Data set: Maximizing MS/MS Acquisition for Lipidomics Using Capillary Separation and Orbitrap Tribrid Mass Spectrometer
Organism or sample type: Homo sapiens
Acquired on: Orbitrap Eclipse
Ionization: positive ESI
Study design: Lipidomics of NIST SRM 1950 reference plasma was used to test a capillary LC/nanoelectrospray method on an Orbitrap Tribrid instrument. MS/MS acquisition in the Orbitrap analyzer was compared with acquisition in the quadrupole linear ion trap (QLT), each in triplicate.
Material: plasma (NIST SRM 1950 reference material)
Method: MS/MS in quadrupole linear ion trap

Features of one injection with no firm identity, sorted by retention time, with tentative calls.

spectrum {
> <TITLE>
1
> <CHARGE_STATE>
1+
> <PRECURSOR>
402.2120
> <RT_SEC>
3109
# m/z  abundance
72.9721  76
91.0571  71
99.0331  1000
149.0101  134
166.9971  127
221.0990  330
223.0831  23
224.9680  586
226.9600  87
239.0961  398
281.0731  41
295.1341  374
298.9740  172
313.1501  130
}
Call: Reads as siloxane background ion. A better scan would help confirm this.

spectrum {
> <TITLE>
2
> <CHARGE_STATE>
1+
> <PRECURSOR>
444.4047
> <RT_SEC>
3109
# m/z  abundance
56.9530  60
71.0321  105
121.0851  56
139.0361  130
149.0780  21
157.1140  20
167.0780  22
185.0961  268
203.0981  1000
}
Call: Ion formula C26H54NO4+; adduct and structure open. A better scan would help confirm this. Some main peaks are unassigned, so the spectrum may be mixed.

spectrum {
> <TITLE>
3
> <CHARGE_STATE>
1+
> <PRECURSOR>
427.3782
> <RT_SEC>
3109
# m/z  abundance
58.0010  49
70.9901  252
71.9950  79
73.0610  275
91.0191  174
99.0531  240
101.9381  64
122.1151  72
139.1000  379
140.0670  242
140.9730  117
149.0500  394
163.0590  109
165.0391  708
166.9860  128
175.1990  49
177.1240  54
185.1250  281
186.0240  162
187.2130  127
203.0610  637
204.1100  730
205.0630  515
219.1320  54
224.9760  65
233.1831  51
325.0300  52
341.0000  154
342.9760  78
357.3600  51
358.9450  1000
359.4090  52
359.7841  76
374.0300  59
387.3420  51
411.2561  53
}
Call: Ion formula C26H51O4+; adduct and structure open. A better scan would help confirm this. Some main peaks are unassigned, so the spectrum may be mixed.

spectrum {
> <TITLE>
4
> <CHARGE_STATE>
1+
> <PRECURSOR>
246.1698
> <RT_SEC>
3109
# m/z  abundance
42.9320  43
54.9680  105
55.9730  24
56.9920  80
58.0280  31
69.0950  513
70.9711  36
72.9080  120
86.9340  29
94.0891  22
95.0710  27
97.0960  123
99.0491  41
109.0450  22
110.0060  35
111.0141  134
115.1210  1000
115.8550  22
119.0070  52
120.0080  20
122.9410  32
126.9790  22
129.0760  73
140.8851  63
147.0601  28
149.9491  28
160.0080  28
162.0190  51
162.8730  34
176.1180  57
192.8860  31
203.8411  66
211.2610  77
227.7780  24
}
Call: Ion formula probably C12H24NO4+. Some main peaks are unassigned, so the spectrum may be mixed.

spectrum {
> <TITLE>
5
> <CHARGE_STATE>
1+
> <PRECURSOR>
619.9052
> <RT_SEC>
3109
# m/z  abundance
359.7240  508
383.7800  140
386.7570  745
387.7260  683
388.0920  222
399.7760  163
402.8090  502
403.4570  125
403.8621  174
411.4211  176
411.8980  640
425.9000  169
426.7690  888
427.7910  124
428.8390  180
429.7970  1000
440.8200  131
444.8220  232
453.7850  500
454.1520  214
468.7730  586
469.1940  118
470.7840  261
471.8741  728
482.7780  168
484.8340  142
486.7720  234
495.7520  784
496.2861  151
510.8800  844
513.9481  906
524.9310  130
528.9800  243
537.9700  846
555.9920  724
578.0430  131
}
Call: Reads as inorganic or metal-containing ion.

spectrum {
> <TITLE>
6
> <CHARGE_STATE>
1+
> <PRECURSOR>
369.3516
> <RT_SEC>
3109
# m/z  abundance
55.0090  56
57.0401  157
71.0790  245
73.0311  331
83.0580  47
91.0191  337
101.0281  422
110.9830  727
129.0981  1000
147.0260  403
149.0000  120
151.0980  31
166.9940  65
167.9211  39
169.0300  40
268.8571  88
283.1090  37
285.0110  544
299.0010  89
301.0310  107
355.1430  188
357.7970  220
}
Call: Ion formula probably C27H45+. Possibly formed in the source. Some main peaks are unassigned, so the spectrum may be mixed.

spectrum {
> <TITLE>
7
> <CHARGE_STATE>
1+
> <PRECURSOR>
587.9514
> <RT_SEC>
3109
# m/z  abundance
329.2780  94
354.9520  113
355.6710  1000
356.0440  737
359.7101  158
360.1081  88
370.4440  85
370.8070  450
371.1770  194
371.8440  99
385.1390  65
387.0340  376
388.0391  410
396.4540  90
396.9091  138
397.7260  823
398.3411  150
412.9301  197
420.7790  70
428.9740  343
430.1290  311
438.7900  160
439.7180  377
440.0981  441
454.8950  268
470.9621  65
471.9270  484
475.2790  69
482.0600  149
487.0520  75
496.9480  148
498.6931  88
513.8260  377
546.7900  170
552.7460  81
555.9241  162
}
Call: Reads as inorganic or metal-containing ion.

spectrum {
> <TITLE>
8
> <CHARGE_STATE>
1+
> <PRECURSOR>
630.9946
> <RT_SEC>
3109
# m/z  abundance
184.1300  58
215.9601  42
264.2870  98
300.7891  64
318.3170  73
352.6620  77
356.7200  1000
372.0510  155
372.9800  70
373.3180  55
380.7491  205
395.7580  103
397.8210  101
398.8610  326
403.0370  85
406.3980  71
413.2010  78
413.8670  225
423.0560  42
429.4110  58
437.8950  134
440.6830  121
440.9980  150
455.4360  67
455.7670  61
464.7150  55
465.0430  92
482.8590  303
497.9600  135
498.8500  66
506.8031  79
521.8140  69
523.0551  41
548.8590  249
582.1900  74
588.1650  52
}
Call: Reads as inorganic or metal-containing ion.

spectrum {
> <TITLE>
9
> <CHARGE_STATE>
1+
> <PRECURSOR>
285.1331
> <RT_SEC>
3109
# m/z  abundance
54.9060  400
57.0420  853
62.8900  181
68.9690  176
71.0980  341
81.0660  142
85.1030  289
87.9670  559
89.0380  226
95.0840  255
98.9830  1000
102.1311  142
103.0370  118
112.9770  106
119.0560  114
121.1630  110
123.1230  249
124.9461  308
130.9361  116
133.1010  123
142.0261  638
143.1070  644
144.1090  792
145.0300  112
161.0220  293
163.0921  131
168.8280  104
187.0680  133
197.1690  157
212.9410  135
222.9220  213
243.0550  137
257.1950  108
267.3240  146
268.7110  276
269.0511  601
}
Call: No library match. No formula scored well.

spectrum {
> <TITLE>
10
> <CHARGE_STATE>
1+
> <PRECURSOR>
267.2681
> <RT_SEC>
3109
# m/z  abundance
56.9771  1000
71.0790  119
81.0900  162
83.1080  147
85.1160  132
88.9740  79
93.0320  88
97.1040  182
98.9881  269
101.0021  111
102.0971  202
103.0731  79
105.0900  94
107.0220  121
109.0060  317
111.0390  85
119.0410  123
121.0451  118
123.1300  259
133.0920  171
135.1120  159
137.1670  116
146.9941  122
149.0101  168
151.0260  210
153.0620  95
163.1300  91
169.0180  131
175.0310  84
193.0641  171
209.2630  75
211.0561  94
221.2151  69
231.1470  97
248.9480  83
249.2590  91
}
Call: Ion formula probably C18H35O+. Some main peaks are unassigned, so the spectrum may be mixed.

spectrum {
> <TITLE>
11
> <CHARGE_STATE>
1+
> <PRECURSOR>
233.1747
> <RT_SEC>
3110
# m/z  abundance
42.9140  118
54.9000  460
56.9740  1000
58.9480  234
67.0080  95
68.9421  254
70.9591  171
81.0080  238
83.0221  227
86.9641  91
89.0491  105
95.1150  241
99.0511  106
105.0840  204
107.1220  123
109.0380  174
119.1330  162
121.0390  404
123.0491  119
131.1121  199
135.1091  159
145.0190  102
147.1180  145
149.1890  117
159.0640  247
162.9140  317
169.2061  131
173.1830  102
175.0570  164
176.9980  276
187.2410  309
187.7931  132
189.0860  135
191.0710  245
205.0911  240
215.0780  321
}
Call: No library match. No formula scored well.

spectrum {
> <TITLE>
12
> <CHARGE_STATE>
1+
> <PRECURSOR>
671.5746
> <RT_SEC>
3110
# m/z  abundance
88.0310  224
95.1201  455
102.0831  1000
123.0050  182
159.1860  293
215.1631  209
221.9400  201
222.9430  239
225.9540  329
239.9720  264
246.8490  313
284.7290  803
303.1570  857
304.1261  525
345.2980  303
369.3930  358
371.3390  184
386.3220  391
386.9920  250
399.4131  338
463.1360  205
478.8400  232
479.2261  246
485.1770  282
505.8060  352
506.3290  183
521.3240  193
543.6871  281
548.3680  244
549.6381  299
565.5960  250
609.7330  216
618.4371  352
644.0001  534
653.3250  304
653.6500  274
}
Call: Ion formula probably C45H76NaO2+. This ion alone may not settle the call.

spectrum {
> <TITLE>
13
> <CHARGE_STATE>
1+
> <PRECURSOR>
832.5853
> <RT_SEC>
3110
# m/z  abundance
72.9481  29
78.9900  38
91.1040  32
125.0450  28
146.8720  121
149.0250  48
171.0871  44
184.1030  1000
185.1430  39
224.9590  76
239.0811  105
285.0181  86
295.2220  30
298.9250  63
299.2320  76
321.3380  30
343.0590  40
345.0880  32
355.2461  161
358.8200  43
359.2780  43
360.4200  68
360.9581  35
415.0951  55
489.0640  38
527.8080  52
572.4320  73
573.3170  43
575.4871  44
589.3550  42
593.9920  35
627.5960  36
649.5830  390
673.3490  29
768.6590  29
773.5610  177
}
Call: Ion formula probably C48H83NO8P+. Some main peaks are unassigned, so the spectrum may be mixed.

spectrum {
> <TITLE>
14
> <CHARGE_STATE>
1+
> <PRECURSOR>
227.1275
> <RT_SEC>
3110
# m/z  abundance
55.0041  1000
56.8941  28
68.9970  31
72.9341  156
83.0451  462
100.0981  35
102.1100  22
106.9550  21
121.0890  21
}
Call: Ion formula probably C12H19O4+. A better scan would help confirm this. Some main peaks are unassigned, so the spectrum may be mixed.

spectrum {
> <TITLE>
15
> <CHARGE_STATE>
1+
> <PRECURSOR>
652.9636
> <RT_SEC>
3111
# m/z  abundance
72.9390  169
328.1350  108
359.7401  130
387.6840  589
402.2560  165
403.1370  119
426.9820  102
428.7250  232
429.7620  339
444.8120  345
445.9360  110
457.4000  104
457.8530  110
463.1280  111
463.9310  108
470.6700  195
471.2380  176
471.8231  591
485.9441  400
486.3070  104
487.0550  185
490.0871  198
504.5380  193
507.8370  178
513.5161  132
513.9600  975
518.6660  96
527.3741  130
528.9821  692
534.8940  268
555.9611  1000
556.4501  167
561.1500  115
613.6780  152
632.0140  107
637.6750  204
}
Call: Reads as inorganic or metal-containing ion.

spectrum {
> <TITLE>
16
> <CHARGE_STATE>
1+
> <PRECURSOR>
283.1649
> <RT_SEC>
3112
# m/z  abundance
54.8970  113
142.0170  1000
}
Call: Ion formula probably C14H23N2O4+. A better scan would help confirm this.
